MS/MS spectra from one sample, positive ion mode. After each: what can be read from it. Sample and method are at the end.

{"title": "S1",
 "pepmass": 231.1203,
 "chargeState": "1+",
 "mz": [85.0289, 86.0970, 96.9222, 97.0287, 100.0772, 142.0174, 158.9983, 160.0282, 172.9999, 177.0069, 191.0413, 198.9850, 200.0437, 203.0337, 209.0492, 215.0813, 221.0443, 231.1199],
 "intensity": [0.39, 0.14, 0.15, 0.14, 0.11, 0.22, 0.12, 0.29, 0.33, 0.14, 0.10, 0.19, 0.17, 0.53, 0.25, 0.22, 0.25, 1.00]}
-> Fragments with one fitting formula: 86.0970 C5H12N+. Retention 18 s.

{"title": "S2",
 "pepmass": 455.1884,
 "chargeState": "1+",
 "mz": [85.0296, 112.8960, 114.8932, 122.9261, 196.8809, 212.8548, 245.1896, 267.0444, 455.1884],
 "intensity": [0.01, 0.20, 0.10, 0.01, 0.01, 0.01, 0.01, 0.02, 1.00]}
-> Composition C20H32NaO10+; not identified further. This ion alone may not settle the call. Retention 18 s.

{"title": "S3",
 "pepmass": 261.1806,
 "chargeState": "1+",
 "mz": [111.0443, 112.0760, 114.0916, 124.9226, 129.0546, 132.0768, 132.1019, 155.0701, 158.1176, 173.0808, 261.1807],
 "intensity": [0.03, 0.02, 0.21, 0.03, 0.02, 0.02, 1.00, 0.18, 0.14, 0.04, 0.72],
 "ion": ["", "", "C6H12NO+", "", "", "", "C6H14NO2+", "", "C8H16NO2+", "", "precursor"]}
-> Ion formula probably C12H25N2O4+. (p = 0.85). Retention 18 s.

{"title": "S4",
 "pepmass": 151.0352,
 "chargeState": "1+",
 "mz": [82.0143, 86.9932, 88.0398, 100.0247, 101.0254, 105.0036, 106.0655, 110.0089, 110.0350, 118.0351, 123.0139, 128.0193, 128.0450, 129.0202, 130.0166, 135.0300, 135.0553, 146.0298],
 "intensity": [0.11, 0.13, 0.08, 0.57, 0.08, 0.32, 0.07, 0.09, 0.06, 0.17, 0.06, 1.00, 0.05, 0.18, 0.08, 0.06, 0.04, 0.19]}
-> Likely magnesium adduct ion: MgC5H7N2O2+. (p = 0.79). Retention 18 s.

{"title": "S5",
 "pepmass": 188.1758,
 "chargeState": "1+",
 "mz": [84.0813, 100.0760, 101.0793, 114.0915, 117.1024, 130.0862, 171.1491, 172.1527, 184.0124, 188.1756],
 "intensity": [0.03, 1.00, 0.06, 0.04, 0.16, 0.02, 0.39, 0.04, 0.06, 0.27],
 "ion": ["", "C5H10NO+", "", "C6H12NO+", "C5H13N2O+", "", "C9H19N2O+", "", "", "precursor"]}
-> [M+H]+ of C9H21N3O; probably N1-Acetylspermidine, CC(=O)NCCCNCCCCN or a near isomer. (p = 0.76). Retention 20 s.
Structure candidates for C9H21N3O [M+H]+, most likely first: N1-Acetylspermidine, CC(=O)NCCCNCCCCN, p=0.38 | N8-Acetylspermidine, CC(=O)NCCCCNCCCN, p=0.04 | other, p=0.58

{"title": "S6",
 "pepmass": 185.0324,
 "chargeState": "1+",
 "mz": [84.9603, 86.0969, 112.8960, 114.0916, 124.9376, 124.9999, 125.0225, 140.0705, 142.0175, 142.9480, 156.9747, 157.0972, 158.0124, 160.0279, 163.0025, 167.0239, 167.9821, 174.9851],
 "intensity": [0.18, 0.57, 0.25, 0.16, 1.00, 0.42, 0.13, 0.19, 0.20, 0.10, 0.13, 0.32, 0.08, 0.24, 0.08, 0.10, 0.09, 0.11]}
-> No confident match or formula. Retention 20 s.

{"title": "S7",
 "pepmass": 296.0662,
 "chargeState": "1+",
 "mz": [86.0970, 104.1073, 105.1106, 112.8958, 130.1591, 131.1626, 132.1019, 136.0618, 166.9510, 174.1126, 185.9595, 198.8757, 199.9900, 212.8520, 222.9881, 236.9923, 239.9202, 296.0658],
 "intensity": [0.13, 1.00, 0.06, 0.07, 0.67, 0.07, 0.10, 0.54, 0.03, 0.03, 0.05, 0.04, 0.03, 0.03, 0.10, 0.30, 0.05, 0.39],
 "ion": ["C5H12N+", "C5H14NO+ choline", "", "", "", "", "C6H14NO2+", "", "", "", "", "", "", "", "", "C5H11KO6P+", "", "precursor"]}
-> Likely Glycero-3-phosphocholine, C[N+](C)(C)CCOP(=O)([O-])OCC(O)CO (C8H20NO6P, [M+K]+). (p = 0.72). Retention 20 s.
Structure candidates for C8H20NO6P [M+K]+, most likely first: Glycero-3-phosphocholine, C[N+](C)(C)CCOP(=O)([O-])OCC(O)CO, p=0.72 | beta-glycerylphosphocholine, C[N+](C)(C)CCOP(=O)([O-])OC(CO)CO, p=0.05 | other, p=0.23

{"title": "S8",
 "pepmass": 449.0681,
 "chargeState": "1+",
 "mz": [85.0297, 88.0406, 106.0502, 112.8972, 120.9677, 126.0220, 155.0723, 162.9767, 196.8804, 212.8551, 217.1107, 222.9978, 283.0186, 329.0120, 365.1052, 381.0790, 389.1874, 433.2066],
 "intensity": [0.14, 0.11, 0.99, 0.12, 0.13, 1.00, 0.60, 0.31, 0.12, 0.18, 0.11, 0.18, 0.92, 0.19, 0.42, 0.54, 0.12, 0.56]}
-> Fragments with one fitting formula: 88.0406 C3H6NO2+, 85.0297 C4H5O2+. Tentative formulas, best first: C16H21N2O9S2+, score 0.15. Retention 21 s.

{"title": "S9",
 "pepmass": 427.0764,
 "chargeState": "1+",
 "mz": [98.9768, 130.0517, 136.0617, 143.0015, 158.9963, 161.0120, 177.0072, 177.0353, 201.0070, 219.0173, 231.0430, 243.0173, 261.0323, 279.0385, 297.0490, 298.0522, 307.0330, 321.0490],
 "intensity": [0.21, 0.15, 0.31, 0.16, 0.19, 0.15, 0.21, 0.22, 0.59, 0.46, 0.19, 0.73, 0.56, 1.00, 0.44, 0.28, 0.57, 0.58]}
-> Not annotated. Retention 22 s.

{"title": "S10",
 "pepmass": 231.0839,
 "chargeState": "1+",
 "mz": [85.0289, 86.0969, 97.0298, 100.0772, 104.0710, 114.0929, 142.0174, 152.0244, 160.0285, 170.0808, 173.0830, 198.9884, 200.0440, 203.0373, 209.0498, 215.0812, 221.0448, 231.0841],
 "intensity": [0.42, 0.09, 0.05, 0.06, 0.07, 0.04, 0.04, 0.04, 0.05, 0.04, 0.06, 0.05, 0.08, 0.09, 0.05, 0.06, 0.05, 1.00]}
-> Losses from the precursor: CH5N to 200.0440. Retention 22 s.

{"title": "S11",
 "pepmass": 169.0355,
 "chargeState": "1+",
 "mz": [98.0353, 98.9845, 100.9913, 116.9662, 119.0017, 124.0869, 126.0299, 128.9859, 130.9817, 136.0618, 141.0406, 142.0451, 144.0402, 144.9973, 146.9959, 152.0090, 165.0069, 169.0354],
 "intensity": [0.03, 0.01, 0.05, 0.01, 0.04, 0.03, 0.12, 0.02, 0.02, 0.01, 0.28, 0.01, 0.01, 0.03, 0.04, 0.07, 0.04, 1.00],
 "ion": ["C3H4N3O+", "", "", "", "", "", "C4H4N3O2+", "", "", "", "C4H5N4O2+", "", "", "", "", "", "", "precursor"]}
-> Tentatively Uric acid, O=c1[nH]c(=O)c2[nH]c(O)nc2[nH]1 or a related isomer (C5H4N4O3, [M+H]+). This scan alone may not settle the call. (p = 0.51). Retention 25 s.

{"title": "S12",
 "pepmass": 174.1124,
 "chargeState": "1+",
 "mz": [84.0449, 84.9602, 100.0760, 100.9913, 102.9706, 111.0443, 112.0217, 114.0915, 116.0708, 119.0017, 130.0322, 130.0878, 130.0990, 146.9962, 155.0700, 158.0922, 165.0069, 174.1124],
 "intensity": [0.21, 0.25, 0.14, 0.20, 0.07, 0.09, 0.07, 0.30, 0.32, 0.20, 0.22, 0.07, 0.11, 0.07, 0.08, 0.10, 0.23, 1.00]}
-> C8H16NO3+; most likely C8H15NO3 as [M+H]+. No structure assigned. Retention 26 s.

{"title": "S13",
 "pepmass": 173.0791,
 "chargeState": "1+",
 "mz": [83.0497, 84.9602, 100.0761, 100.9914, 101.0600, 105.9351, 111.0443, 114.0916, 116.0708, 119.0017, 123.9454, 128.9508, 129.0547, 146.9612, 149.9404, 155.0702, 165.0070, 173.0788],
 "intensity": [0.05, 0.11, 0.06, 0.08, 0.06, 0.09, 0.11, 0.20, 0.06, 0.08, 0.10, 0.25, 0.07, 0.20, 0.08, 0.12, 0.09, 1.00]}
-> Fragments with one fitting formula: 116.0708 C5H10NO2+. Retention 27 s.

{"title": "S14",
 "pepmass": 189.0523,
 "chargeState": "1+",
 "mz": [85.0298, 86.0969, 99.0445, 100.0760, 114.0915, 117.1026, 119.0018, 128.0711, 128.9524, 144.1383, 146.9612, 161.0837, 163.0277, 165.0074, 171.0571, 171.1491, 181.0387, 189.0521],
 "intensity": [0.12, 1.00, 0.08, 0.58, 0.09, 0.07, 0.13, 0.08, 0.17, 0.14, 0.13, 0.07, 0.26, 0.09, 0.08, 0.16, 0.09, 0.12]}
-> Fragments with one fitting formula: 85.0298 C4H5O2+. Retention 27 s.

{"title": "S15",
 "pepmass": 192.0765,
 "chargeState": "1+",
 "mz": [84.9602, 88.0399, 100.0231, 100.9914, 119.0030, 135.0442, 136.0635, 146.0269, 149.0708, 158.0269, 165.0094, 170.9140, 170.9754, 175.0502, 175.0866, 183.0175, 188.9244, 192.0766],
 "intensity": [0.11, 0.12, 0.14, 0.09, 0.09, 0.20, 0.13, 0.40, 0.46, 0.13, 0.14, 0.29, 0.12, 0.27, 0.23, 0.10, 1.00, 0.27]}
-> C9H10N3O2+; most likely C9H9N3O2 as [M+H]+. No structure assigned. Some main peaks are unassigned, so the spectrum may be mixed. Retention 28 s.

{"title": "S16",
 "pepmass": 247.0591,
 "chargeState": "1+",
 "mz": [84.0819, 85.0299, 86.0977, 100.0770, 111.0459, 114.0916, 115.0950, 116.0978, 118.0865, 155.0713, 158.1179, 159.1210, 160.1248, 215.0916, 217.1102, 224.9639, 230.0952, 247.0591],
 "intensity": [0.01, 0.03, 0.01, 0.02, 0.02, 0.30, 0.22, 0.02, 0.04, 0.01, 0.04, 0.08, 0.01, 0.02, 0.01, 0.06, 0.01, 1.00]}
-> Ion formula probably C9H12KN4O2+. This ion alone may not settle the call. Retention 31 s.

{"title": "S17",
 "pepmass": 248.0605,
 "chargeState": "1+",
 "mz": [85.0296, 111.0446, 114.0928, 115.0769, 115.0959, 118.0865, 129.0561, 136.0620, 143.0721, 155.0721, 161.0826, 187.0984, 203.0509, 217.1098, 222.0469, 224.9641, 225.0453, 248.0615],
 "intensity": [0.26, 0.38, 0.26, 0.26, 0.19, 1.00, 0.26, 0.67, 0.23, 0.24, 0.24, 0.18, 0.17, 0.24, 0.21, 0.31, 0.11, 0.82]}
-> Fragments with one fitting formula: 118.0865 C5H12NO2+, 85.0296 C4H5O2+. Tentative formulas, best first: C9H14NO5S+, score 0.14. Retention 32 s.

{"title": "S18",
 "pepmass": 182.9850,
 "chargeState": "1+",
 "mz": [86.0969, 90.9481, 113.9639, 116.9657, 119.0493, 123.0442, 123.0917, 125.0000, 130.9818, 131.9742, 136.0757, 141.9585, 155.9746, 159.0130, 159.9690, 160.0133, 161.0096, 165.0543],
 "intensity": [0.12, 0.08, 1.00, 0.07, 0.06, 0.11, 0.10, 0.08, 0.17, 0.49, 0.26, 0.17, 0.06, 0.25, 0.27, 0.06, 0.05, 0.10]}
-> Likely iron adduct ion: FeC5H7N2O2+. (p = 0.77). Retention 32 s.

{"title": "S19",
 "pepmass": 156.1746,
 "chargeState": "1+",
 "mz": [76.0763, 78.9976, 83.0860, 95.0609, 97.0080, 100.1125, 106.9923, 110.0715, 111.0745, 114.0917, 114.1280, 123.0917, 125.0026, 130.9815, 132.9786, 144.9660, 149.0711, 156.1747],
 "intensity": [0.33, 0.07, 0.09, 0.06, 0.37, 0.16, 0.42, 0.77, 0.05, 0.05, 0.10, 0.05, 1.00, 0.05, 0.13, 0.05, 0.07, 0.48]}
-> Composition C10H22N+; not identified further. Some main peaks are unassigned, so the spectrum may be mixed. Retention 33 s.

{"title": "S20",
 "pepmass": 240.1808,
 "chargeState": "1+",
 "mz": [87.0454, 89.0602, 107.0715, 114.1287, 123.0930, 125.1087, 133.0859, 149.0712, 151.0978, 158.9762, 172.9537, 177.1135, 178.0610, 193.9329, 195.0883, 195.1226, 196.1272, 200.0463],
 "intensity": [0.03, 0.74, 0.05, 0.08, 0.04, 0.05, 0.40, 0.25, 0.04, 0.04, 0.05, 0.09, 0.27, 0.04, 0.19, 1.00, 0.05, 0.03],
 "ion": ["", "C4H9O2+", "C4H11O3+", "", "", "", "", "", "", "", "", "C8H17O4+", "", "", "", "C8H19O5+", "", ""]}
-> C10H26NO5+; most likely C10H22O5 as [M+NH4]+. No structure assigned. (p = 0.75). Retention 34 s.
Structure candidates for C10H22O5 [M+NH4]+, most likely first: 3,6,9,12-Tetraoxatetradecan-1-ol, CCOCCOCCOCCOCCO, p=0.38 | other, p=0.62

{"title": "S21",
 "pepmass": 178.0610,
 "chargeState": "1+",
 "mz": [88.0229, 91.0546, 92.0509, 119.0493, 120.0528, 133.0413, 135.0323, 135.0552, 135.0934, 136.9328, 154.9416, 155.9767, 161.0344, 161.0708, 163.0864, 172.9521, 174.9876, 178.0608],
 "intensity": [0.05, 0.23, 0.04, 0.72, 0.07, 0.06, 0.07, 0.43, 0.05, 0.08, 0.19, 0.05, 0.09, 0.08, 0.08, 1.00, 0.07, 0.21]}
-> Composition C8H8N3O2+; not identified further. Retention 35 s.

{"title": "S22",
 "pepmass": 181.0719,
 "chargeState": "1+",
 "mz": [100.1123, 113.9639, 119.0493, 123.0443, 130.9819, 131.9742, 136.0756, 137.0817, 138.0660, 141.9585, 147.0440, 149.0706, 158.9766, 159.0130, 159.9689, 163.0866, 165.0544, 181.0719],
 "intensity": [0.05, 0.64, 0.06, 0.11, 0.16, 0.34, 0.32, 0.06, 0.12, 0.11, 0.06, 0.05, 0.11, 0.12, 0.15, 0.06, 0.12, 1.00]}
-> C7H9N4O2+; most likely C7H8N4O2 as [M+H]+. No structure assigned. Retention 36 s.

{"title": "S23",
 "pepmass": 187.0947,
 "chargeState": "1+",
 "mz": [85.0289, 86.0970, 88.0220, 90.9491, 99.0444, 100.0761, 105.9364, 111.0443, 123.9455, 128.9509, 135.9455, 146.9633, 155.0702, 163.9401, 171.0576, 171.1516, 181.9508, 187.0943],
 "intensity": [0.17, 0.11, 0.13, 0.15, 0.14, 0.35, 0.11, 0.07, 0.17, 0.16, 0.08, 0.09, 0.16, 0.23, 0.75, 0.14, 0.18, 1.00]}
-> Reads as inorganic or metal-containing ion. This scan alone may not settle the call. (p = 0.78). Retention 37 s.

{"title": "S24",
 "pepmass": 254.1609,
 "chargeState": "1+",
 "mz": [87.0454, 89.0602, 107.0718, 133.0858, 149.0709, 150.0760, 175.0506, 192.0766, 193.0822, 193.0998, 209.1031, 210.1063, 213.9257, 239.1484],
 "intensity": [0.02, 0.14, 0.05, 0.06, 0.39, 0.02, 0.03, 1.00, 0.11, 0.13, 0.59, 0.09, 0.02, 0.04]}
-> Losses from the precursor: C2H7N to 209.1031. Fragments with one fitting formula: 89.0602 C4H9O2+. Retention 39 s.

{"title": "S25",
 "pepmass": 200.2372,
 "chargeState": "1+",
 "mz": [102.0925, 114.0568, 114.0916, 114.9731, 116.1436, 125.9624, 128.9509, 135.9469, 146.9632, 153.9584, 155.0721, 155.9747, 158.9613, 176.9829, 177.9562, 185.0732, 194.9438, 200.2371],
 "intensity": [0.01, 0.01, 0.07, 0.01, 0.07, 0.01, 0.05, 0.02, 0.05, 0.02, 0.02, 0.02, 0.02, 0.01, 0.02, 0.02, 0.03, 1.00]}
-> Ion formula probably C13H30N+. This scan alone may not settle the call. Retention 41 s.

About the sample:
Sample origin: Homo sapiens
Mass spectrometer: Q Exactive
Study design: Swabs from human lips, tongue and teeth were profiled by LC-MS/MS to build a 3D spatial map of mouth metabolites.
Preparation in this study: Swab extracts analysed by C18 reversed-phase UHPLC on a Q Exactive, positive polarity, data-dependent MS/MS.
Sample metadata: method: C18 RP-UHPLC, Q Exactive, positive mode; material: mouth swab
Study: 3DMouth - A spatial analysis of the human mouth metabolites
